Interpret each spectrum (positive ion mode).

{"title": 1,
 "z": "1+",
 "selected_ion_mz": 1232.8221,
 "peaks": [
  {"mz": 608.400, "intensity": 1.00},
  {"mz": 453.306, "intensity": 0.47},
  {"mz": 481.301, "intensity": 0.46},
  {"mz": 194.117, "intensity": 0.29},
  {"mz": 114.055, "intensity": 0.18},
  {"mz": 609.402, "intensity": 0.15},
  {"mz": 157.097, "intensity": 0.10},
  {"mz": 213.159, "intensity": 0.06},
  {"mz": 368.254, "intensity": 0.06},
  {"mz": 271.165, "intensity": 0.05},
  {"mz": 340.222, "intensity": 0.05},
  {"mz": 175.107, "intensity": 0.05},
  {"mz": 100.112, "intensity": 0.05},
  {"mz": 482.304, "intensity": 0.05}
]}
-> Likely formula C31H53N5O7 ([2M+NH4]+, ion C62H110N11O14+). Likely class: Peptidomimetics. Another ion of the same compound would help confirm this. (p = 0.92). Observed at 5.8 min.

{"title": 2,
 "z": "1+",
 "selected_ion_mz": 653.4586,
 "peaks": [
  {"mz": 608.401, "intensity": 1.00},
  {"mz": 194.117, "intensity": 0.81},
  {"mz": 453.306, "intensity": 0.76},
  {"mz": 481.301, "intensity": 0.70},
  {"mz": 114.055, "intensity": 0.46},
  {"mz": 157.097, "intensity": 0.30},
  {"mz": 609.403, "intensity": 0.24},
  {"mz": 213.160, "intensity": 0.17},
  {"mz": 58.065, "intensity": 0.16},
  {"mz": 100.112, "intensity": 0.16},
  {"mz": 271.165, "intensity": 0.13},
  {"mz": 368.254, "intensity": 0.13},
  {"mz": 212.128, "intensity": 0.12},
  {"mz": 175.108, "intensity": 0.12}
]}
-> Ion formula probably C33H61N6O7+. (p = 0.55). Observed at 5.8 min.

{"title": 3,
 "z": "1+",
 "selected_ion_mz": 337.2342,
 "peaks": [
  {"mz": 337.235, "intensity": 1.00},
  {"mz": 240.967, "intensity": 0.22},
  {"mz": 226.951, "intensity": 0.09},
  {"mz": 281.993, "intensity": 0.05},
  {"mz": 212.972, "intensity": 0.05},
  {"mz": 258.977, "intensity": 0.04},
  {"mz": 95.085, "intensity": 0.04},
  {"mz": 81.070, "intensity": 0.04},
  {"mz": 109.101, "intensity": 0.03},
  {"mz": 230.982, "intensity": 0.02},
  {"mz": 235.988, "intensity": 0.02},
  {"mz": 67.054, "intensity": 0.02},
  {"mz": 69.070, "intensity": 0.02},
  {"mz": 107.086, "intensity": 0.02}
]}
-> Ion formula probably C18H34NaO4+. Observed at 5.8 min.

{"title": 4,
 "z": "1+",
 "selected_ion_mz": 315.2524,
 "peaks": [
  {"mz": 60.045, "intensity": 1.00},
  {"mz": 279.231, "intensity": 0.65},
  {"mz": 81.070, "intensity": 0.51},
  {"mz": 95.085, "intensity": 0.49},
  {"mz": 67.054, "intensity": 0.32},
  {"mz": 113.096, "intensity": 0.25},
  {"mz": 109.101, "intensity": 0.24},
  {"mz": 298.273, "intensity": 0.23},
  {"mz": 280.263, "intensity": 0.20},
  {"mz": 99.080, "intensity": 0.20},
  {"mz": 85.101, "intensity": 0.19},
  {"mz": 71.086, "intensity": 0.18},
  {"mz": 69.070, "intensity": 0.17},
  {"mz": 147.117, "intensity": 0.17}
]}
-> Composition C18H35O4+; not identified further. (p = 1.00). Observed at 5.8 min.

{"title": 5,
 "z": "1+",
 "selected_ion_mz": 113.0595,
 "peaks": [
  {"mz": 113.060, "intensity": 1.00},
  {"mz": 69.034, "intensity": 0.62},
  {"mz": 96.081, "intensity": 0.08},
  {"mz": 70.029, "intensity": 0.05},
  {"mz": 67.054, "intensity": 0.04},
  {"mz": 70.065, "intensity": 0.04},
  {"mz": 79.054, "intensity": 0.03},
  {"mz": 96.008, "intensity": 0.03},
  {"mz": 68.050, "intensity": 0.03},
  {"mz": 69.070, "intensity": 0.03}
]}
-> [M+H-H2O]+ of C6H10O3; best candidate, uncertain: (Hydroxyethyl)methacrylate, C=C(C)C(=O)OCCO. (p = 0.67). Observed at 5.8 min.
Structure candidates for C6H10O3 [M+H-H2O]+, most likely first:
(Hydroxyethyl)methacrylate, C=C(C)C(=O)OCCO (0.67)
not listed (0.33)

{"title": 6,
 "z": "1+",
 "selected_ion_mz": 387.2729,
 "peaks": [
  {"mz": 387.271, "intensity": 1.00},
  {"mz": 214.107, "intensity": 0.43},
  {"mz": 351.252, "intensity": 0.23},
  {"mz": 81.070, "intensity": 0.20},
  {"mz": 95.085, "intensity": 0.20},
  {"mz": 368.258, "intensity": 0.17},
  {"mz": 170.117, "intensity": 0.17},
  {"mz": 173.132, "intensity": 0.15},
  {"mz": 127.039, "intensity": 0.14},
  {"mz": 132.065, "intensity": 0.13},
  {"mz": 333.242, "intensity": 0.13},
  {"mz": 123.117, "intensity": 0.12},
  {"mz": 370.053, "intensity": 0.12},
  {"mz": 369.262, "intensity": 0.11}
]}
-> Precursor loses H2O to 369.262, 2 H2O to 351.252, 3 H2O to 333.242. By mass alone: 173.132 C13H17+, 170.117 C9H16NO2+, 132.065 C5H10NO3+, 127.039 C6H7O3+, 123.117 C9H15+, 95.085 C7H11+, 81.070 C6H9+. Observed at 5.8 min.

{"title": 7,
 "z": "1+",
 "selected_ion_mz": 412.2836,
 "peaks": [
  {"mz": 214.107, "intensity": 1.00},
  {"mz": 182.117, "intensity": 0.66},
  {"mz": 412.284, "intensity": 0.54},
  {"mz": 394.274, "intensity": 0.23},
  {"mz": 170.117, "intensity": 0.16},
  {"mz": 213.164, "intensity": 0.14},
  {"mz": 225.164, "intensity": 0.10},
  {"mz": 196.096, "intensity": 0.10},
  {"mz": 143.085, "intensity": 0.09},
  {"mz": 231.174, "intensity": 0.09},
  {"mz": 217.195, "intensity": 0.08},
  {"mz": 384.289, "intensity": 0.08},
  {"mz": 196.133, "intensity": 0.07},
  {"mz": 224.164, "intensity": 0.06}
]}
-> Fragments: 394.274 C26H36NO2+, 182.117 C10H16NO2+. Composition C26H38NO3+; not identified further. Likely class: Prenol lipids. (p = 0.99). Observed at 5.8 min.

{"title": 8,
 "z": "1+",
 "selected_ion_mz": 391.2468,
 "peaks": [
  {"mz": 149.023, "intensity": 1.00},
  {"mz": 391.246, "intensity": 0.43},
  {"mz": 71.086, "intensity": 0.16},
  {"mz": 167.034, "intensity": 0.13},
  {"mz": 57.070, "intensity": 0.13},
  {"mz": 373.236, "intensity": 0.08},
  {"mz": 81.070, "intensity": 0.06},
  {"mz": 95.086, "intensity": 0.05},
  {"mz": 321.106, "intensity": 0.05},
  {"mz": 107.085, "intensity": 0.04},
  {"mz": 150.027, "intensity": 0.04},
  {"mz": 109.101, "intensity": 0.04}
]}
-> Composition C23H35O5+; not identified further. This scan alone may not settle the call. (p = 0.96). Observed at 5.8 min.

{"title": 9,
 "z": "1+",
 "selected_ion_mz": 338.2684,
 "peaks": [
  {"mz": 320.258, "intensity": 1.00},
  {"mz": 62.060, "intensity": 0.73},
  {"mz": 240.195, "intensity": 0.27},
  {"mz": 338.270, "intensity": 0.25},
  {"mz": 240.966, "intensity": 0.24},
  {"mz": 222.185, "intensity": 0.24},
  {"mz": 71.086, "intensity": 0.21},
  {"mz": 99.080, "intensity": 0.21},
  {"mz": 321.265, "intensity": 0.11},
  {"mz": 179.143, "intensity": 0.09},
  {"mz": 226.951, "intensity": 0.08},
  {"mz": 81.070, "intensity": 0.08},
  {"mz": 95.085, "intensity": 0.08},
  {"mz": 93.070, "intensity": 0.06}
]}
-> Assigned ions: 320.258 C20H34NO2+, 62.060 C2H8NO+. Likely the lipid NAE 18:3;O (C20H35NO3, [M+H]+). (p = 0.82). Observed at 5.9 min.

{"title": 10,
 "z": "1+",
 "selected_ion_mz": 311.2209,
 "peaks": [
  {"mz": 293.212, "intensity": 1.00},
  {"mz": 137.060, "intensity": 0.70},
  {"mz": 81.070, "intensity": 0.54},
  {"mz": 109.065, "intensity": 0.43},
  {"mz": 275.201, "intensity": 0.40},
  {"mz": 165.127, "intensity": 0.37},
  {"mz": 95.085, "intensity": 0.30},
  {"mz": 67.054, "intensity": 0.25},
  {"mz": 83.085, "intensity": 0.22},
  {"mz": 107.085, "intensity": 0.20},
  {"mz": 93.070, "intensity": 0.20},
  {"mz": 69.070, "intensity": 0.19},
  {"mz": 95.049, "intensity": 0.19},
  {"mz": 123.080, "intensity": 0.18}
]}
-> Likely formula C18H30O4 ([M+H]+, ion C18H31O4+). (p = 0.84). Observed at 5.9 min.

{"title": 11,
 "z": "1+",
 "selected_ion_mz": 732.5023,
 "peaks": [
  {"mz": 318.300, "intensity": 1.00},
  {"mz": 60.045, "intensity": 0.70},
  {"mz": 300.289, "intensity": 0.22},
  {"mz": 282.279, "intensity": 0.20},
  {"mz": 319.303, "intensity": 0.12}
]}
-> Tentative formulas, best first: C42H70NO9+ 0.60. The first would be C42H69NO9 as [M+H]+. Under C42H70NO9+: peaks explained: 318.300 C18H40NO3+, 300.289 C18H38NO2+, 282.279 C18H36NO+, 60.045 C2H6NO+. Observed at 6.0 min.

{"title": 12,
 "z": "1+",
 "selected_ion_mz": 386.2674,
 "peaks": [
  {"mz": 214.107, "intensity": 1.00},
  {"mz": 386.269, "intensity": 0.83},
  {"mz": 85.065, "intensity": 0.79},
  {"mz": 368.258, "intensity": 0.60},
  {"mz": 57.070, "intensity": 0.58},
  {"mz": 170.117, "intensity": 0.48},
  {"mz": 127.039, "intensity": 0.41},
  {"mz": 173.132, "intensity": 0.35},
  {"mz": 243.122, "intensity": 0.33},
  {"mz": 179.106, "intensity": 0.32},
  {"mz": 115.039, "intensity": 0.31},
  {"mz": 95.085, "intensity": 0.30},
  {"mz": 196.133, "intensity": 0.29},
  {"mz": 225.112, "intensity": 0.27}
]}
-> Likely formula C24H35NO3 ([M+H]+, ion C24H36NO3+). This scan alone may not settle the call. (p = 0.82). Observed at 6.0 min.

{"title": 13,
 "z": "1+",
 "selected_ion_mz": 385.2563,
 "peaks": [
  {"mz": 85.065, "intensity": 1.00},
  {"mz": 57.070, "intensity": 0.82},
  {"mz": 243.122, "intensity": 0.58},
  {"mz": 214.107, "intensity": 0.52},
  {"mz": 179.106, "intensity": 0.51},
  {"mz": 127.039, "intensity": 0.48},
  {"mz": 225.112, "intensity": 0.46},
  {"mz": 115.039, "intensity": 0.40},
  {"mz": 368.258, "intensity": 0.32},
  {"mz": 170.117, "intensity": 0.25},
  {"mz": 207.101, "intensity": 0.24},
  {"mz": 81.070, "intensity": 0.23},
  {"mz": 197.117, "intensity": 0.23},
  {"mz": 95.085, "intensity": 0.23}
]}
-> Ion formula probably C21H37O6+. Another ion of the same compound would help confirm this. (p = 0.53). Observed at 6.0 min.

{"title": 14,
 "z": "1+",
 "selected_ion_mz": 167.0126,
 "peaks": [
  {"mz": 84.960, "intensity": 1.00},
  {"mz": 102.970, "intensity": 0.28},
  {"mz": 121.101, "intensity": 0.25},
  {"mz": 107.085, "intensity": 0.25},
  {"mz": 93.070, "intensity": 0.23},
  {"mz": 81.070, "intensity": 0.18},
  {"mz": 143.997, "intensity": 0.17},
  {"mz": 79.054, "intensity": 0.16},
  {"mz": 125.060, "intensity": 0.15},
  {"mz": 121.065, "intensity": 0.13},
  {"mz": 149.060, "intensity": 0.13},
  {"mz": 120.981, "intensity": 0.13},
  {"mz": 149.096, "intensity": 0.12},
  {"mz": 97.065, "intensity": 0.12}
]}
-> Ion formula probably C11H3O2+. May be an in-source fragment. Observed at 6.0 min.

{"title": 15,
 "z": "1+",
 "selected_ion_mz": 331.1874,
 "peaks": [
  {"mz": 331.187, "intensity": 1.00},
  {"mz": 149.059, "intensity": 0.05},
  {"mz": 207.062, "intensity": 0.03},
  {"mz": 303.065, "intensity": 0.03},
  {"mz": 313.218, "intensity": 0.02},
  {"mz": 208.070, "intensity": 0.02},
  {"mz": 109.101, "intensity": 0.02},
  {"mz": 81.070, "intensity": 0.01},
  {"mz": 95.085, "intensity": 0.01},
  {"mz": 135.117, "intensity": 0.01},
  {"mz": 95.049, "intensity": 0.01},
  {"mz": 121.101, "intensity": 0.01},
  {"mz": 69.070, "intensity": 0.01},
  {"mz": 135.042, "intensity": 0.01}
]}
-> Assigned ions: 207.062 C9H12NaO4+, 149.059 C9H9O2+. Ion formula probably C18H28NaO4+. (p = 0.70). Observed at 6.0 min.
Structure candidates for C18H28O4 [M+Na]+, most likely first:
5-O-Methylembelin, CCCCCCCCCCCC1=C(O)C(=O)C=C(OC)C1=O (0.22)
not listed (0.78)

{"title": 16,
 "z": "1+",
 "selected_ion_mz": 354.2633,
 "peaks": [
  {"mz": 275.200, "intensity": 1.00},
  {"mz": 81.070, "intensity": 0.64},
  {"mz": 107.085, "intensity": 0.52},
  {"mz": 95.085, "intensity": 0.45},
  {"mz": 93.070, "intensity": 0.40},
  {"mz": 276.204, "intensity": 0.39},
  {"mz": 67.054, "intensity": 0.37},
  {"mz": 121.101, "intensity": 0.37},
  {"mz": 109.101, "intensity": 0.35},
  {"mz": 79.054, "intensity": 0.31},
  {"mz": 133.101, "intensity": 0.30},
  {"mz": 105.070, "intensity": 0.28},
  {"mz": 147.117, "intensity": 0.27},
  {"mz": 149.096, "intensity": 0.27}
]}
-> Likely formula C20H32O4 ([M+NH4]+, ion C20H36NO4+). (p = 0.85). Observed at 6.0 min.
Structure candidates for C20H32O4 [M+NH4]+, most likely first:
Prostaglandin A1, CCCCCC(O)C=CC1C=CC(=O)C1CCCCCCC(=O)O (0.18)
not listed (0.82)

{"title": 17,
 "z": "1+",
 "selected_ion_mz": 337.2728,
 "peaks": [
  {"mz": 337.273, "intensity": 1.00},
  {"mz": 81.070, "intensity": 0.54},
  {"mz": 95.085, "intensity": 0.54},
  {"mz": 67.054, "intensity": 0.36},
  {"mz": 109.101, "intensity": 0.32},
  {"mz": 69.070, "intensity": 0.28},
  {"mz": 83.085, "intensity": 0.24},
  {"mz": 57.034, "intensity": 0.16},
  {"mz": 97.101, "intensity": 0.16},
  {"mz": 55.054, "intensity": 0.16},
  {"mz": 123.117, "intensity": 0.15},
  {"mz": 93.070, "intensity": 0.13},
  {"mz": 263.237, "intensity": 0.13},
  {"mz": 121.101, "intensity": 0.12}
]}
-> Peaks explained: 109.101 C8H13+, 95.085 C7H11+, 83.085 C6H11+, 81.070 C6H9+, 69.070 C5H9+, 67.054 C5H7+. Tentatively the lipid MG 18:2 (C21H38O4, [M+H-H2O]+). (p = 0.70). Observed at 6.0 min.

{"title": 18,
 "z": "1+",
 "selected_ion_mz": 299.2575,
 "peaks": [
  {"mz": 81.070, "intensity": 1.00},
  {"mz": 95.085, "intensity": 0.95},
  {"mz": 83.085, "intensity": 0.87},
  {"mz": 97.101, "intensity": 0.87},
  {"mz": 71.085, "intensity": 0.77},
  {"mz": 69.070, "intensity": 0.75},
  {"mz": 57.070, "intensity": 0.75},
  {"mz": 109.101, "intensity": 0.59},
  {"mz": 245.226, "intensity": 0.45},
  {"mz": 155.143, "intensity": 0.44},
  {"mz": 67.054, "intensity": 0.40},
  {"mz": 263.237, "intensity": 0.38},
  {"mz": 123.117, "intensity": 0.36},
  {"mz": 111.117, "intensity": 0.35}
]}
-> Peaks explained: 97.101 C7H13+, 95.085 C7H11+, 83.085 C6H11+, 81.070 C6H9+, 71.085 C5H11+, 69.070 C5H9+. Likely formula C18H34O3 ([M+H]+, ion C18H35O3+). Likely class: Fatty Acyls. (p = 0.84). Observed at 6.0 min.
Structure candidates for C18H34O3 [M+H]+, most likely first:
9-Oxooctadecanoic acid, CCCCCCCCCC(=O)CCCCCCCC(=O)O (0.46)
10-Oxooctadecanoic acid, CCCCCCCCC(=O)CCCCCCCCC(=O)O (0.05)
FA 18:1+1O, CCCCCCCCC1OC1CCCCCCCC(=O)O (0.04)
not listed (0.45)

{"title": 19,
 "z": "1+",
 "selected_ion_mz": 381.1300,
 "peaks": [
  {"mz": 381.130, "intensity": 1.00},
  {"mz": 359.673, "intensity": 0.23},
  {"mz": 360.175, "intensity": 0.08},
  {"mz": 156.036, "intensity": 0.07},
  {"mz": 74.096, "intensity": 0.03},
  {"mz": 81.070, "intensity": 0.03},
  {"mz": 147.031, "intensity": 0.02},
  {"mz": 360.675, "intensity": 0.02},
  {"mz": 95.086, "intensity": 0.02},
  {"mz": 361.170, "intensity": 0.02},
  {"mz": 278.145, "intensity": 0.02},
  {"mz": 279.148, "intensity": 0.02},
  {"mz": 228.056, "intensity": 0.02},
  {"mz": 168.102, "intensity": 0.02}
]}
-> Composition C20H22NaO6+; not identified further. This scan alone may not settle the call. Observed at 6.0 min.

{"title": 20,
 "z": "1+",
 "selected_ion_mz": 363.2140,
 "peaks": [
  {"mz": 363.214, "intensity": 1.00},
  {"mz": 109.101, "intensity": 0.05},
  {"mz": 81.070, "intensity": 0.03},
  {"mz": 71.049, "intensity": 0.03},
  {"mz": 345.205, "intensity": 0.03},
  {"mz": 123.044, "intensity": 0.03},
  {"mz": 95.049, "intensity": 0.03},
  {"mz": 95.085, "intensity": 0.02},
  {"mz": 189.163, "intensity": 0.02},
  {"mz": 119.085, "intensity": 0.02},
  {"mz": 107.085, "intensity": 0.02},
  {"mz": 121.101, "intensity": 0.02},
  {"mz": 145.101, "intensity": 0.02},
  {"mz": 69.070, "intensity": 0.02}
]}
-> Ion formula probably C19H32NaO5+. Another ion of the same compound would help confirm this. (p = 0.81). Observed at 6.1 min.

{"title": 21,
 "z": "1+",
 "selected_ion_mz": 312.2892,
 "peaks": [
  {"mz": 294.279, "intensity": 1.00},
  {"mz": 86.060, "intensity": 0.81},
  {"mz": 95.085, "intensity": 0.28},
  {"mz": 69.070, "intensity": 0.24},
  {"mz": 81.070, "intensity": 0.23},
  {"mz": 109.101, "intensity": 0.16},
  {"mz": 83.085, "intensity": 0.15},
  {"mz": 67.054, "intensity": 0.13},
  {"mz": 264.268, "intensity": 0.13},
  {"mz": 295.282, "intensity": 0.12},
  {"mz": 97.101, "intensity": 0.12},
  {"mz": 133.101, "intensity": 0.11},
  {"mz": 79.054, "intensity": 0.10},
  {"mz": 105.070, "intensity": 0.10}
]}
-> Fragments: 294.279 C19H36NO+, 86.060 C4H8NO+. Tentatively the lipid SPB 19:2;O2 (C19H37NO2, [M+H]+). (p = 0.88). Observed at 6.1 min.

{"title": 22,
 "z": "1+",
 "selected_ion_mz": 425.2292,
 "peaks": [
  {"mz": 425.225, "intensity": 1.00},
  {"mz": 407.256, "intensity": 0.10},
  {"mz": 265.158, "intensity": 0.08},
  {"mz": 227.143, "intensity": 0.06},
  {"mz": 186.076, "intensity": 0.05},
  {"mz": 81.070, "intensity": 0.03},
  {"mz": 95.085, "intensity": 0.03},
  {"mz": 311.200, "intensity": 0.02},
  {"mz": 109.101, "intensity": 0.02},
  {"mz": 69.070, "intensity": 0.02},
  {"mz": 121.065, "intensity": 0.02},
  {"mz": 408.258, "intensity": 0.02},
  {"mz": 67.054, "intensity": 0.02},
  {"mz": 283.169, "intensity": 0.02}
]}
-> By mass alone: 121.065 C8H9O+, 109.101 C8H13+, 95.085 C7H11+, 81.070 C6H9+, 69.070 C5H9+, 67.054 C5H7+. Observed at 6.1 min.

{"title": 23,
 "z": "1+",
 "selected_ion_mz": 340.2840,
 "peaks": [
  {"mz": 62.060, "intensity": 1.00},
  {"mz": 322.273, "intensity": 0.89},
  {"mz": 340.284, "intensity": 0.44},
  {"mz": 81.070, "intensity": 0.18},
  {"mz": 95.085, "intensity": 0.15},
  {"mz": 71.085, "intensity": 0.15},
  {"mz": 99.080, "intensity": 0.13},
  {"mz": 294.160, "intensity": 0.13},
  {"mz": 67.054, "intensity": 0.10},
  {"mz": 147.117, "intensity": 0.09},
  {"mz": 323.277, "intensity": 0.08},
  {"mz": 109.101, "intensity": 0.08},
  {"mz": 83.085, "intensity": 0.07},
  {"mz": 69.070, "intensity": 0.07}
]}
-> Peaks explained: 322.273 C20H36NO2+, 99.080 C6H11O+, 95.085 C7H11+, 81.070 C6H9+, 71.085 C5H11+, 62.060 C2H8NO+. Likely formula C20H37NO3 ([M+H]+, ion C20H38NO3+). (p = 0.92). Observed at 6.1 min.

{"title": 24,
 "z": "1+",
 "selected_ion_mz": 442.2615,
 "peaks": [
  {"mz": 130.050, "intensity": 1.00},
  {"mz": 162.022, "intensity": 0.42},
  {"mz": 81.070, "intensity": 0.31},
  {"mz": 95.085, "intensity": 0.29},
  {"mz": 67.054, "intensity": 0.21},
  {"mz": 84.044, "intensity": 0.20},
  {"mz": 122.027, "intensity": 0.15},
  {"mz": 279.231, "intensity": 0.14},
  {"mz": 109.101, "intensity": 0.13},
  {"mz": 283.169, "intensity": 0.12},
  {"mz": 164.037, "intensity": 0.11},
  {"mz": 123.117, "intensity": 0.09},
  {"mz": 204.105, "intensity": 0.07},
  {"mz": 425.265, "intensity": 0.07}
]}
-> Tentative formulas, best first: C23H40NO5S+ 0.82. The first would be C23H39NO5S as [M+H]+. By mass alone: 130.050 C5H8NO3+, 123.117 C9H15+, 109.101 C8H13+, 95.085 C7H11+, 84.044 C4H6NO+, 81.070 C6H9+, 67.054 C5H7+. Observed at 6.1 min.

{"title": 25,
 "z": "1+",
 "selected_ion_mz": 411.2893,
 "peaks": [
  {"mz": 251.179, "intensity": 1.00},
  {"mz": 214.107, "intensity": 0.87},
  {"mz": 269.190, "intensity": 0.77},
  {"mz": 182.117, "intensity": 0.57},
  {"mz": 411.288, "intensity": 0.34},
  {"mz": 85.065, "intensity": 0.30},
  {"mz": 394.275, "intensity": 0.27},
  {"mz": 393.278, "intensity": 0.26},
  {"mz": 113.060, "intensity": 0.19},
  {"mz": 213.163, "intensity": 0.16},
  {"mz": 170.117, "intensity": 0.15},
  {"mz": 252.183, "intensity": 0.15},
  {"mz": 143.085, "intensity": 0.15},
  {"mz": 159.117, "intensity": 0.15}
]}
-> Ion formula probably C27H39O3+. (p = 0.56). Observed at 6.1 min.

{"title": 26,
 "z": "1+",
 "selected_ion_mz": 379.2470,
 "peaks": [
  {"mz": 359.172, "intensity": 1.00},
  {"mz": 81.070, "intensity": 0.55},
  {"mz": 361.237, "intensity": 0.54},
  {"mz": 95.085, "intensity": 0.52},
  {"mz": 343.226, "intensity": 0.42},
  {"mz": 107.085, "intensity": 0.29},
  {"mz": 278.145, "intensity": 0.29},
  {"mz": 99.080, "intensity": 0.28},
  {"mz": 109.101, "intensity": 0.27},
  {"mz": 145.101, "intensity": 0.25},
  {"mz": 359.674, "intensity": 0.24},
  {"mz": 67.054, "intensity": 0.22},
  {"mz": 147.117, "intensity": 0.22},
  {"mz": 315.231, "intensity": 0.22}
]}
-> Composition C22H35O5+; not identified further. (p = 0.99). Observed at 6.2 min.

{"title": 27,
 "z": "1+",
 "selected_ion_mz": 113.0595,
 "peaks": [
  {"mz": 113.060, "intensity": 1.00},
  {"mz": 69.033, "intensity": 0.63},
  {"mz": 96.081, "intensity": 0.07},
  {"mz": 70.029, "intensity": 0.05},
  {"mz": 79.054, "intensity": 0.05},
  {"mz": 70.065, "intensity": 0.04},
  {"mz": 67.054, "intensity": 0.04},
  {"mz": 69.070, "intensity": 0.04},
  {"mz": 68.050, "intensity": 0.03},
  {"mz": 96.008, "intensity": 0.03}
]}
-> [M+H-H2O]+ of C6H10O3; best candidate, uncertain: (Hydroxyethyl)methacrylate, C=C(C)C(=O)OCCO. (p = 0.67). Observed at 6.2 min.
Structure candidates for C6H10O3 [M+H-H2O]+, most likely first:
(Hydroxyethyl)methacrylate, C=C(C)C(=O)OCCO (0.67)
not listed (0.33)

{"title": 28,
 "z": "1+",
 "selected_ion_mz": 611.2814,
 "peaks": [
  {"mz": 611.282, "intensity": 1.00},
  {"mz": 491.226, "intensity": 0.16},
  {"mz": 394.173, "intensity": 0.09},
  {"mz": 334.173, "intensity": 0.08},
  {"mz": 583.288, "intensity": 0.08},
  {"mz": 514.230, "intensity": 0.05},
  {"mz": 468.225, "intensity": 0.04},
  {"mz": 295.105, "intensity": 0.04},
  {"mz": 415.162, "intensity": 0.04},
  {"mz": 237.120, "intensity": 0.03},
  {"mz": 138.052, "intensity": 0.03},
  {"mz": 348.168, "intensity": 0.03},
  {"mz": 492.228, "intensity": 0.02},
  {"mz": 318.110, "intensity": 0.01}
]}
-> Fragments: 491.226 C25H32N4NaO5+, 394.173 C20H25N3NaO4+. Ion formula probably C33H40N4NaO6+. (p = 0.58). Observed at 6.2 min.
Structure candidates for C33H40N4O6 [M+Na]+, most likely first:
CC(C)C1NC(=O)C2CCCN2C(=O)C(Cc2ccccc2)NC(=O)C(Cc2ccccc2)OC(=O)C2CCCN2C1=O (in silico) (0.13)
not listed (0.87)

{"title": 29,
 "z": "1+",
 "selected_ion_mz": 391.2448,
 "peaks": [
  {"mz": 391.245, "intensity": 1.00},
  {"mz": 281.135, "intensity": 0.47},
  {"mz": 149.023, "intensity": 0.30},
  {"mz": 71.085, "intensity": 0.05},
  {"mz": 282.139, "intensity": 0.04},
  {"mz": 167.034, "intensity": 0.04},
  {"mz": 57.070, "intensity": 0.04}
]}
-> Likely formula C21H36O5 ([M+Na]+, ion C21H36NaO5+). This scan alone may not settle the call. (p = 0.88). Observed at 6.2 min.

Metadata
Organism: Alternaria
Mass spectrometer: Q Exactive
Study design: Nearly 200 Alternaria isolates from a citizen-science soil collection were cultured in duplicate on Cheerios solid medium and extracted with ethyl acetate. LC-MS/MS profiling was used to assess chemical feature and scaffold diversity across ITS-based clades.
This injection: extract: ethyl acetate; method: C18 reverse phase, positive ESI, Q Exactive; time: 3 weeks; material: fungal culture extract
Dataset: Chemical and Genetic Fungal Diversity
Keywords: LCMS, ALTERNARIA
